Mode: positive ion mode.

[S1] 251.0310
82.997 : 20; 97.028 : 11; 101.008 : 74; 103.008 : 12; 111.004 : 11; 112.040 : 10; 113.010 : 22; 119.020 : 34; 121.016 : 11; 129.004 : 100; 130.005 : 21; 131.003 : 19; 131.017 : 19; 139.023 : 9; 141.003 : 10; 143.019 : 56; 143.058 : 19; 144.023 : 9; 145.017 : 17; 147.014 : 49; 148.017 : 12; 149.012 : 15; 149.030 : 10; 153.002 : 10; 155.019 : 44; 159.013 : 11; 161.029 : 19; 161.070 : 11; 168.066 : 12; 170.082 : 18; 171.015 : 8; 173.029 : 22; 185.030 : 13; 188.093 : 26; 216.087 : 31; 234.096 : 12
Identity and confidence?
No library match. Formula: undetermined. RT = 15 s

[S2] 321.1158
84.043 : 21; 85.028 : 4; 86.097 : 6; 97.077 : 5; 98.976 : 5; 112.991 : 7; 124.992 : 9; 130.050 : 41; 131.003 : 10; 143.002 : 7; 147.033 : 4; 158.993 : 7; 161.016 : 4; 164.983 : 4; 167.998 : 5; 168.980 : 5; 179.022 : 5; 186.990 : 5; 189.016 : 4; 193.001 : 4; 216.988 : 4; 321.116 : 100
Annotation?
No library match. Formula: undetermined. Low-mass fragments fit 130.050 C5H8NO3+, 97.077 C5H9N2+, 85.028 C4H5O2+. RT = 27 s

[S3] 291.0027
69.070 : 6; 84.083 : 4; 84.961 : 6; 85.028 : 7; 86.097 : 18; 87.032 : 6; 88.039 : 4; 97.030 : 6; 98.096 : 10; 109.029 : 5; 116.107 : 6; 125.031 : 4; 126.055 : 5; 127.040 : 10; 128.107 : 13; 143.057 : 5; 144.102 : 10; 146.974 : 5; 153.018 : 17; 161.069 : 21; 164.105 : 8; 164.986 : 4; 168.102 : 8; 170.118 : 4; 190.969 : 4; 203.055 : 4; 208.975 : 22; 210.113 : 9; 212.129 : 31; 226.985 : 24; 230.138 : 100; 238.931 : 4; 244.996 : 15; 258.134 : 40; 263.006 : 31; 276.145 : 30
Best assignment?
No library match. Formula: undetermined. Low-mass fragments fit 85.028 C4H5O2+, 69.070 C5H9+. RT = 44 s

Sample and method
Study organism: Acinonyx jubatus
Instrument: maXis
Run details: method: C18 positive ESI maXis
Dataset: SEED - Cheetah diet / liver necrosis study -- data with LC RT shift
